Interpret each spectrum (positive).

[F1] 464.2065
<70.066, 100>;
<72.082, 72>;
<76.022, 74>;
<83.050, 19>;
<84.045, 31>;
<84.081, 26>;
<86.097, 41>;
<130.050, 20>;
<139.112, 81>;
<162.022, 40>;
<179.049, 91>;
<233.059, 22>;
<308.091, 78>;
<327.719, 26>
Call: Likely 4-hydroxynonenal glutathione, CCCCCC(O)C(CC=O)SCC(NC(=O)CCC(N)C(=O)O)C(=O)NCC(=O)O or a close isomer (C19H33N3O8S, [M+H]+). (p = 0.84). Elutes at 2.3 min.
Peaks: 70.066 = C4H8N+ | 72.082 = C4H10N+ | 76.022 = C2H6NS+ | 83.050 = C5H7O+ | 84.045 = C4H6NO+ | 84.081 = C5H10N+ | 86.097 = C5H12N+ | 130.050 = C5H8NO3+ | 139.112 = C9H15O+ | 162.022 = C5H8NO3S+ | 179.049 = C5H11N2O3S+ | 308.091 = C10H18N3O6S+
Ranked candidates for C19H33N3O8S [M+H]+: GSHNA, CCCCCC1OC(O)CC1SCC(NC(=O)CCC(N)C(=O)O)C(=O)NCC(=O)O, p=0.30 | 4-hydroxynonenal glutathione, CCCCCC(O)C(CC=O)SCC(NC(=O)CCC(N)C(=O)O)C(=O)NCC(=O)O, p=0.29 | other, p=0.41

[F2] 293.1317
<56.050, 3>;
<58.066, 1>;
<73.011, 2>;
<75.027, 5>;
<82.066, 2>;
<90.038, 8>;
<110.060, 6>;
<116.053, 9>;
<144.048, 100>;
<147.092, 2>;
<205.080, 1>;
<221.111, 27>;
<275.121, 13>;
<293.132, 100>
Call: Best ion formula, uncertain: C15H21N2O2S+. (p = 0.64). Elutes at 2.3 min.
Peaks: 75.027 = C3H7S+ | 90.038 = C3H8NS+ | 110.060 = C6H8NO+ | 116.053 = C5H10NS+ | 144.048 = C6H10NOS+ | 221.111 = C12H17N2S+ (C3H4O2 lost) | 275.121 = C15H19N2OS+ (H2O lost) | 293.132 = C15H21N2O2S+ precursor

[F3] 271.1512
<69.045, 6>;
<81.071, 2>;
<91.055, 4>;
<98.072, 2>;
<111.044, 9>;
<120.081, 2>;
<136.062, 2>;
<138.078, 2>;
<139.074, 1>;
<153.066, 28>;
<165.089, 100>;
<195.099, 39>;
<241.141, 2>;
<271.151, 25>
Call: Fragments with one fitting formula: 69.045 C3H5N2+. Tentative formulas, best first: C10H19N6O3+ (100% of fragment height). Elutes at 2.4 min.

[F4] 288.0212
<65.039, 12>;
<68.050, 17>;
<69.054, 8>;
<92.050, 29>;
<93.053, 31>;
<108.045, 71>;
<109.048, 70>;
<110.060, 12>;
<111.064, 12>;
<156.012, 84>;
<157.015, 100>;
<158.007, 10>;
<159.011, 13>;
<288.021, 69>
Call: The ion is C10H11ClN3O3S+. (p = 0.92). Elutes at 2.4 min.
Peaks: 65.039 = C5H5+ | 68.050 = C4H6N+ | 92.050 = C6H6N+ | 108.045 = C6H6NO+ | 110.060 = C6H8NO+ | 156.012 = C6H6NO2S+ | 159.011 = C4H5N3O2S+• | 288.021 = C10H11ClN3O3S+ precursor

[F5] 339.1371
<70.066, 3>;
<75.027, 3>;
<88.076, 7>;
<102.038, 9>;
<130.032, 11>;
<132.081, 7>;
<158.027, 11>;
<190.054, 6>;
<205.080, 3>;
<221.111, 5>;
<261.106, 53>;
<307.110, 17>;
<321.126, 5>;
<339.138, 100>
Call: Fragments with one fitting formula: 132.081 C9H10N+, 88.076 C4H10NO+, 70.066 C4H8N+. Elutes at 2.4 min.

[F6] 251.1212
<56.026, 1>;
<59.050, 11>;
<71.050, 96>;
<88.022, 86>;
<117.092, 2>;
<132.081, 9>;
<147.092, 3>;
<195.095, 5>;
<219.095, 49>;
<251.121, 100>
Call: Tentative formulas, best first: C13H19N2OS+ (97% of fragment height). If right, neutral C13H18N2OS, [M+H]+. Under C13H19N2OS+: fragment formulas: 219.095 C12H15N2S+, 195.095 C10H15N2S+, 132.081 C9H10N+, 88.022 C3H6NS+, 71.050 C4H7O+, 59.050 C3H7O+. Elutes at 2.4 min.

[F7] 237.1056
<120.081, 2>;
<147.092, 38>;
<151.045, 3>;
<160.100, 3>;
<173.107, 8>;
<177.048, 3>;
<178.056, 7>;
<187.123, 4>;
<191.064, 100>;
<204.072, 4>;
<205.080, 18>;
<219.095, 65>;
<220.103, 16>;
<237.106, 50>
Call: Best ion formula, uncertain: C12H17N2OS+. This ion alone may not settle the call. (p = 0.54). Elutes at 2.4 min.
Peaks: 147.092 = C9H11N2+ (C3H6OS lost) | 173.107 = C11H13N2+ (CH4OS lost) | 187.123 = C12H15N2+ (H2OS lost) | 191.064 = C10H11N2S+ (C2H6O lost) | 205.080 = C11H13N2S+ (CH4O lost) | 219.095 = C12H15N2S+ (H2O lost) | 220.103 = C12H16N2S+• | 237.106 = C12H17N2OS+ precursor

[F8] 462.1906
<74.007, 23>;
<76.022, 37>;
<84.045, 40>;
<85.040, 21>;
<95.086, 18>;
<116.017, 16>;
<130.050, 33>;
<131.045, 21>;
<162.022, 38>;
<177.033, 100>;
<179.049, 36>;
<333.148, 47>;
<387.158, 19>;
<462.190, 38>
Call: C19H32N3O8S+; most likely C19H31N3O8S as [M+H]+. No structure assigned. Likely class: Carboxylic acids and derivatives. (p = 0.86). Elutes at 2.4 min.
Peaks: 74.007 = C2H4NS+ | 76.022 = C2H6NS+ | 84.045 = C4H6NO+ | 85.040 = C3H5N2O+ | 95.086 = C7H11+ | 116.017 = C4H6NOS+ | 130.050 = C5H8NO3+ | 131.045 = C4H7N2O3+ | 162.022 = C5H8NO3S+ | 177.033 = C5H9N2O3S+ | 179.049 = C5H11N2O3S+ | 333.148 = C14H25N2O5S+ | 387.158 = C17H27N2O6S+ (C2H5NO2 lost) | 462.190 = C19H32N3O8S+ precursor
Ranked candidates for C19H31N3O8S [M+H]+: CCCCCC1OC(=O)CC1SCC(NC(=O)CCC(N)C(=O)O)C(=O)NCC(=O)O (in silico), p=0.08 | CCCCC=CC(CC(=O)O)SCC(NC(=O)CCC(N)C(=O)O)C(=O)NCC(=O)O (in silico), p=0.03 | other, p=0.89

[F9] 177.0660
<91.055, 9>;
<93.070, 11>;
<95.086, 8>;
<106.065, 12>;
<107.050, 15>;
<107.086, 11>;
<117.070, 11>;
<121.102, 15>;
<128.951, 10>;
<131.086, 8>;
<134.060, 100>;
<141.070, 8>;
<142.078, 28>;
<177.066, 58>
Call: Tentatively Pemoline, NC1=NC(=O)C(c2ccccc2)O1 (C9H8N2O2, [M+H]+). (p = 0.52). Elutes at 2.4 min.
Peaks: 91.055 = C7H7+ (C2H2N2O2 lost) | 93.070 = C7H9+ (C2N2O2 lost) | 106.065 = C7H8N+ (C2HNO2 lost) | 107.050 = C7H7O+ (C2H2N2O lost) | 134.060 = C8H8NO+ (HNCO lost) | 177.066 = C9H9N2O2+ precursor
Ranked candidates for C9H8N2O2 [M+H]+: Pemoline, NC1=NC(=O)C(c2ccccc2)O1, p=0.52 | other, p=0.48

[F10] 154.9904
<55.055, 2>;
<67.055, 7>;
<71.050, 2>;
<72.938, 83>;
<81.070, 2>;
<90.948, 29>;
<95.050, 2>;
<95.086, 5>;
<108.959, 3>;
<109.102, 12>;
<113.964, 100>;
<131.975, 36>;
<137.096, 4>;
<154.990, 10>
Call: Likely inorganic or metal-containing ion. (p = 0.80). Elutes at 2.4 min.

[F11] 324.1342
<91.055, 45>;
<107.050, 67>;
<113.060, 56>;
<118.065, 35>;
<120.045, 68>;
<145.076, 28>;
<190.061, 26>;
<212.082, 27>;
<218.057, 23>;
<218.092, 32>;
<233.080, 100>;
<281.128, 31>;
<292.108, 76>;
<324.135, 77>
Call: The ion is C18H18N3O3+. A better scan would help confirm this. (p = 0.92). Elutes at 2.4 min.
Peaks: 91.055 = C7H7+ | 107.050 = C7H7O+ | 113.060 = C6H9O2+ | 118.065 = C8H8N+ | 120.045 = C7H6NO+ | 145.076 = C9H9N2+ | 190.061 = C9H8N3O2+ | 212.082 = C12H10N3O+ | 218.057 = C10H8N3O3+ | 233.080 = C11H11N3O3+• | 281.128 = C17H17N2O2+ (HNCO lost) | 324.135 = C18H18N3O3+ precursor

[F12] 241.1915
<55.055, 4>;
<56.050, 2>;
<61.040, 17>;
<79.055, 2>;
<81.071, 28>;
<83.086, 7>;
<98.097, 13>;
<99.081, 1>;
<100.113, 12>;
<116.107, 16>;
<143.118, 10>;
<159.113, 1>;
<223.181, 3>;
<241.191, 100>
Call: C13H25N2O2+; most likely C13H24N2O2 as [M+H]+. No structure assigned. A better scan would help confirm this. (p = 0.70). Elutes at 2.4 min.
Peaks: 55.055 = C4H7+ | 56.050 = C3H6N+ | 79.055 = C6H7+ | 81.071 = C6H9+ | 83.086 = C6H11+ | 98.097 = C6H12N+ | 99.081 = C6H11O+ | 100.113 = C6H14N+ | 116.107 = C6H14NO+ | 143.118 = C7H15N2O+ (C6H10O lost) | 159.113 = C7H15N2O2+ (C6H10 lost) | 223.181 = C13H23N2O+ (H2O lost) | 241.191 = C13H25N2O2+ precursor
Ranked candidates for C13H24N2O2 [M+H]+: 1-cyclohexyl-3-(4-hydroxycyclohexyl)urea, O=C(NC1CCCCC1)NC1CCC(O)CC1, p=0.39 | other, p=0.61

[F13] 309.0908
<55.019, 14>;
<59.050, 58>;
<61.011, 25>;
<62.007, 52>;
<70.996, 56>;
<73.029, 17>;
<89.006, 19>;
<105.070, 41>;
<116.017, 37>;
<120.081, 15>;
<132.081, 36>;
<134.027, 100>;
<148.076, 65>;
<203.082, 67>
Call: Fragments with one fitting formula: 132.081 C9H10N+, 120.081 C8H10N+, 105.070 C8H9+, 73.029 C3H5O2+, 59.050 C3H7O+, 55.019 C3H3O+. Tentative formulas, best first: C14H17N2O4S+ (97% of fragment height). Elutes at 2.4 min.

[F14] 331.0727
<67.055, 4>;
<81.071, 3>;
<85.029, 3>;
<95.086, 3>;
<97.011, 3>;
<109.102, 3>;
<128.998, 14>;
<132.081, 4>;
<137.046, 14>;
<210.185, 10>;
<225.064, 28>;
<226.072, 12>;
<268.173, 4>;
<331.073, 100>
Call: Fragments with one fitting formula: 137.046 C5H5N4O+, 109.102 C8H13+, 95.086 C7H11+, 85.029 C4H5O2+, 81.071 C6H9+, 67.055 C5H7+. Elutes at 2.5 min.

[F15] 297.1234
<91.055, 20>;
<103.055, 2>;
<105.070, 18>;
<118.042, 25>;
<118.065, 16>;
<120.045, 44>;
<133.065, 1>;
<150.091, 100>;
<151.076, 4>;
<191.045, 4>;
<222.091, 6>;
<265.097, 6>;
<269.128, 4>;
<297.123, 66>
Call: C17H17N2O3+; most likely C17H16N2O3 as [M+H]+. No structure assigned. (p = 0.85). Elutes at 2.5 min.
Peaks: 91.055 = C7H7+ | 105.070 = C8H9+ | 118.042 = C8H6O+• | 118.065 = C8H8N+ | 120.045 = C7H6NO+ | 150.091 = C9H12NO+ | 151.076 = C9H11O2+ | 222.091 = C15H12NO+ (C2H5NO2 lost) | 265.097 = C16H13N2O2+ (CH4O lost) | 297.123 = C17H17N2O3+ precursor

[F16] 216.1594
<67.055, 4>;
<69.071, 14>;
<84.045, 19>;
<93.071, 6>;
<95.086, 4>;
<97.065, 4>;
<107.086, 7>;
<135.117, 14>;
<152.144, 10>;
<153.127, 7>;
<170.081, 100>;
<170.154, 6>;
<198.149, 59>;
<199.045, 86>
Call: C11H22NO3+; most likely C11H21NO3 as [M+H]+. No structure assigned. Much of the strong signal is not assigned to this ion. Elutes at 2.5 min.

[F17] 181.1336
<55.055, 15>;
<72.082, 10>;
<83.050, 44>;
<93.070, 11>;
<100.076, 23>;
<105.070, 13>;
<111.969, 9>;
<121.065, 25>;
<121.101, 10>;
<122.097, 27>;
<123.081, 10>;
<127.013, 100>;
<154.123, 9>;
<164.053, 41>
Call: C10H17N2O+; most likely C10H16N2O as [M+H]+. No structure assigned. (p = 0.88). Elutes at 2.5 min.
Peaks: 55.055 = C4H7+ | 72.082 = C4H10N+ | 83.050 = C5H7O+ (C5H10N2 lost) | 93.070 = C7H9+ (C3H8N2O lost) | 100.076 = C5H10NO+ (C5H7N lost) | 105.070 = C8H9+ (C2H8N2O lost) | 121.065 = C8H9O+ (C2H8N2 lost) | 121.101 = C9H13+ (CH4N2O lost) | 122.097 = C8H12N+ (C2H5NO lost) | 123.081 = C8H11O+ (C2H6N2 lost) | 154.123 = C9H16NO+ (HCN lost)

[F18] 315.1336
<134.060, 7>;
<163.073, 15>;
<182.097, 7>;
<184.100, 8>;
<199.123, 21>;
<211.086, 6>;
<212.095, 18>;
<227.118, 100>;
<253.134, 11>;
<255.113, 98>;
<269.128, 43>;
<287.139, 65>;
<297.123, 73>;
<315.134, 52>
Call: [M+H]+ of C17H18N2O4; a weak lead is C=CC1=C(C)C(=O)NC1=Cc1[nH]c(C=O)c(CCC(=O)O)c1C or something close to it. (p = 0.52). Elutes at 2.5 min.
Peaks: 134.060 = C8H8NO+ | 163.073 = C5H11N2O4+ | 182.097 = C13H12N+ | 199.123 = C13H15N2+ | 212.095 = C13H12N2O+• | 227.118 = C14H15N2O+ (C3H4O3 lost) | 253.134 = C16H17N2O+ (CH2O3 lost) | 255.113 = C15H15N2O2+ (C2H4O2 lost) | 269.128 = C16H17N2O2+ (CH2O2 lost) | 287.139 = C16H19N2O3+ (CO lost) | 297.123 = C17H17N2O3+ (H2O lost) | 315.134 = C17H19N2O4+ precursor
Ranked candidates for C17H18N2O4 [M+H]+: C=CC1=C(C)C(=O)NC1=Cc1[nH]c(C=O)c(CCC(=O)O)c1C, p=0.41 | C=CC1=C(C)C(=Cc2[nH]c(C=O)c(CCC(=O)O)c2C)NC1=O, p=0.23 | other, p=0.36

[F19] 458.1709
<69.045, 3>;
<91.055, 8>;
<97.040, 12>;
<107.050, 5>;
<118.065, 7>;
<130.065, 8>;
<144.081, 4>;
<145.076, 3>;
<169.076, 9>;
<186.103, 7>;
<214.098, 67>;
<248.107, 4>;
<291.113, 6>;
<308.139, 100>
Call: Best ion formula, uncertain: C26H24N3O5+. (p = 0.64). Elutes at 2.5 min.
Peaks: 91.055 = C7H7+ | 97.040 = C4H5N2O+ | 107.050 = C7H7O+ | 118.065 = C8H8N+ | 130.065 = C9H8N+ | 169.076 = C11H9N2+ | 186.103 = C11H12N3+ | 214.098 = C12H12N3O+ | 248.107 = C17H14NO+ | 291.113 = C18H15N2O2+ | 308.139 = C18H18N3O2+

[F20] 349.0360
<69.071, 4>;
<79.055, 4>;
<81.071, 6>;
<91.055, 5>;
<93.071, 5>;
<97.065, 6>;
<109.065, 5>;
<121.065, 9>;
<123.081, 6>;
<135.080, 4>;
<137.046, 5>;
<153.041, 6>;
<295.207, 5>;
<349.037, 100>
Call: Fragments with one fitting formula: 97.065 C6H9O+, 93.071 C7H9+, 91.055 C7H7+, 81.071 C6H9+, 79.055 C6H7+, 69.071 C5H9+. Tentative formulas, best first: C10H14N4O6PS+ (82% of fragment height). Elutes at 2.5 min.

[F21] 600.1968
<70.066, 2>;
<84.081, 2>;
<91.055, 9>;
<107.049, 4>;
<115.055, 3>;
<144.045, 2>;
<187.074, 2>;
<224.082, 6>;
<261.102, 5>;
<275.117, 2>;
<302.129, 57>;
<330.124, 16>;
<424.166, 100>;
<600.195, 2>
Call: [M+H]+ of C32H29N3O9; a weak lead is O=C(O)C1OC(Oc2c(Cc3ccc(O)cc3)nc3c(Cc4ccccc4)nc(-c4ccc(O)cc4)cn23)C(O)C(O)C1O or something close to it. (p = 0.51). Elutes at 2.5 min.
Peaks: 91.055 = C7H7+ | 224.082 = C13H10N3O+ | 261.102 = C17H13N2O+ | 302.129 = C19H16N3O+ | 330.124 = C20H16N3O2+ | 424.166 = C26H22N3O3+ | 600.195 = C32H30N3O9+ precursor
Ranked candidates for C32H29N3O9 [M+H]+: O=C(O)C1OC(Oc2c(Cc3ccc(O)cc3)nc3c(Cc4ccccc4)nc(-c4ccc(O)cc4)cn23)C(O)C(O)C1O, p=0.39 | other, p=0.61

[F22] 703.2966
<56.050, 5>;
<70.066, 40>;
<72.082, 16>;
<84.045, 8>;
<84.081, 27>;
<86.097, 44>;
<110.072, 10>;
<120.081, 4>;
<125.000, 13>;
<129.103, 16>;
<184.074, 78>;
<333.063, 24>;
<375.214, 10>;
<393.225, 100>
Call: Fragments with one fitting formula: 110.072 C5H8N3+, 86.097 C5H12N+, 84.081 C5H10N+, 84.045 C4H6NO+, 72.082 C4H10N+, 70.066 C4H8N+, 56.050 C3H6N+. Elutes at 2.5 min.

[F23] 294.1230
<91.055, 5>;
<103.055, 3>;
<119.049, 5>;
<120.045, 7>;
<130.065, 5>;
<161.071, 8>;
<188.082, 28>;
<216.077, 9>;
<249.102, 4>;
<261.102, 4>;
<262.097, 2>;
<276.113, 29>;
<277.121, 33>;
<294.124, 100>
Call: Tentatively 4-(6-benzyl-4-hydroxy-5-iminopyrazin-2-yl)phenol, N=c1c(Cc2ccccc2)nc(-c2ccc(O)cc2)cn1O (C17H15N3O2, [M+H]+). (p = 0.56). Elutes at 2.5 min.
Peaks: 91.055 = C7H7+ | 103.055 = C8H7+ | 119.049 = C8H7O+ | 120.045 = C7H6NO+ | 130.065 = C9H8N+ | 161.071 = C9H9N2O+ | 188.082 = C10H10N3O+ | 216.077 = C11H10N3O2+ (C6H6 lost) | 249.102 = C16H13N2O+ (CH3NO lost) | 276.113 = C17H14N3O+ (H2O lost) | 277.121 = C17H15N3O+• | 294.124 = C17H16N3O2+ precursor
Ranked candidates for C17H15N3O2 [M+H]+: 4-(6-benzyl-4-hydroxy-5-iminopyrazin-2-yl)phenol, N=c1c(Cc2ccccc2)nc(-c2ccc(O)cc2)cn1O, p=0.56 | N=c1c(Cc2ccccc2)nc(-c2cccc(O)c2)cn1O (in silico), p=0.03 | other, p=0.41

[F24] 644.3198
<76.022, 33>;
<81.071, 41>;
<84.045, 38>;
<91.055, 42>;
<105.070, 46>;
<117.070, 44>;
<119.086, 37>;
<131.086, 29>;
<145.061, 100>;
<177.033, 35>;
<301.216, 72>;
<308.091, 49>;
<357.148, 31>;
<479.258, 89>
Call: [M+H]+ of C30H49N3O10S; a weak lead is CCCCCC=CCC(O)C(C=CC(O)CC=CCCCC(=O)O)SCC(NC(=O)CCC(N)C(=O)O)C(=O)NCC(=O)O or something close to it. (p = 0.51). Elutes at 2.5 min.
Peaks: 76.022 = C2H6NS+ | 81.071 = C6H9+ | 84.045 = C4H6NO+ | 91.055 = C7H7+ | 105.070 = C8H9+ | 117.070 = C9H9+ | 119.086 = C9H11+ | 131.086 = C10H11+ | 145.061 = C5H9N2O3+ | 177.033 = C5H9N2O3S+ | 301.216 = C20H29O2+ | 308.091 = C10H18N3O6S+ | 357.148 = C16H25N2O5S+
Ranked candidates for C30H49N3O10S [M+H]+: CCCCCC=CCC(O)C(C=CC(O)CC=CCCCC(=O)O)SCC(NC(=O)CCC(N)C(=O)O)C(=O)NCC(=O)O, p=0.42 | hepoxilin A3-C (14R), CCCCCC(O)C(C=CC(O)CC=CCC=CCCCC(=O)O)SCC(NC(=O)CCC(N)C(=O)O)C(=O)NCC(=O)O, p=0.04 | S-(Prostaglanding A1)-glutathione, CCCCCC(O)C=CC1C(SCC(NC(=O)CCC(N)C(=O)O)C(=O)NCC(=O)O)CC(=O)C1CCCCCCC(=O)O, p=0.04 | 11,12-dihydro-(12R)-hydroxyleukotriene C4, CCCCCC=CCC(O)CC=CC=CC(SCC(NC(=O)CCC(N)C(=O)O)C(=O)NCC(=O)O)C(O)CCCC(=O)O, p=0.04 | other, p=0.46

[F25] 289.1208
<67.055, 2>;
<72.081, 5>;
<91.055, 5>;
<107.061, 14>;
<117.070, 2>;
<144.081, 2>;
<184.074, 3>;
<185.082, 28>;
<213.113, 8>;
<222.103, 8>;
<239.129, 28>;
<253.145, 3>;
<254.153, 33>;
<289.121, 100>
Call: Fragments with one fitting formula: 144.081 C10H10N+, 117.070 C9H9+, 107.061 C6H7N2+, 91.055 C7H7+, 72.081 C4H10N+, 67.055 C5H7+. Tentative formulas, best first: C15H18ClN4+ (76% of fragment height). Elutes at 2.6 min.

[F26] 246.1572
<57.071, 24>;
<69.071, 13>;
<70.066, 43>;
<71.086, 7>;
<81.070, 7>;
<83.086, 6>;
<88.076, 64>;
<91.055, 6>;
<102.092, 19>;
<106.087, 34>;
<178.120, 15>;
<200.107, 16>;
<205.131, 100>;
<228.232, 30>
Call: Fragments with one fitting formula: 102.092 C5H12NO+, 91.055 C7H7+, 88.076 C4H10NO+, 83.086 C6H11+, 81.070 C6H9+, 71.086 C5H11+, 70.066 C4H8N+, 69.071 C5H9+, 57.071 C4H9+. Elutes at 2.6 min.

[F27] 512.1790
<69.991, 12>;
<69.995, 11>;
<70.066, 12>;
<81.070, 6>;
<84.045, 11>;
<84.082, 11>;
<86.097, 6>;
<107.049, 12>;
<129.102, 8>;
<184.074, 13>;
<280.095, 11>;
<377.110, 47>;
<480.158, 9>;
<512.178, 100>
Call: Fragments with one fitting formula: 86.097 C5H12N+, 84.082 C5H10N+, 84.045 C4H6NO+, 81.070 C6H9+, 70.066 C4H8N+. Elutes at 2.6 min.

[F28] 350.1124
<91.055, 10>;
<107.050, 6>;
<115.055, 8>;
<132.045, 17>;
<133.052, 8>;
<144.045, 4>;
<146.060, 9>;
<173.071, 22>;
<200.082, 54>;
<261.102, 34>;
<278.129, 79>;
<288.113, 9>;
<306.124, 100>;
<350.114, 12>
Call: C19H16N3O4+; most likely C19H15N3O4 as [M+H]+. No structure assigned. (p = 0.87). Elutes at 2.6 min.
Peaks: 91.055 = C7H7+ | 107.050 = C7H7O+ | 115.055 = C9H7+ | 132.045 = C8H6NO+ | 146.060 = C9H8NO+ | 173.071 = C10H9N2O+ | 200.082 = C11H10N3O+ | 261.102 = C17H13N2O+ (C2H3NO3 lost) | 278.129 = C17H16N3O+ (C2O3 lost) | 288.113 = C18H14N3O+ (CH2O3 lost) | 306.124 = C18H16N3O2+ (CO2 lost) | 350.114 = C19H16N3O4+ precursor

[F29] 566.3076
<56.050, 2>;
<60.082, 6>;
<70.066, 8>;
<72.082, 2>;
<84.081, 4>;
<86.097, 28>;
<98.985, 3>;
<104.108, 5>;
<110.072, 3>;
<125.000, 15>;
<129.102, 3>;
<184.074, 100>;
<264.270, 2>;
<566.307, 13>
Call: Fragments with one fitting formula: 86.097 C5H12N+, 70.066 C4H8N+, 60.082 C3H10N+. Tentative formulas, best first: C31H45NNaO7+ (90% of fragment height). Elutes at 2.6 min.

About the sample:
Species: Mus musculus
Mass spectrometer: Q Exactive Plus
Study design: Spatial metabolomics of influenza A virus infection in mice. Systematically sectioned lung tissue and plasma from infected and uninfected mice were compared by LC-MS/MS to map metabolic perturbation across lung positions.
Run details: method: C8 reverse phase, positive polarity, ddMS2, Q Exactive Plus; material: lung tissue; health: healthy; extract: methanol-water then dichloromethane-methanol; treatment: uninfected control
Study: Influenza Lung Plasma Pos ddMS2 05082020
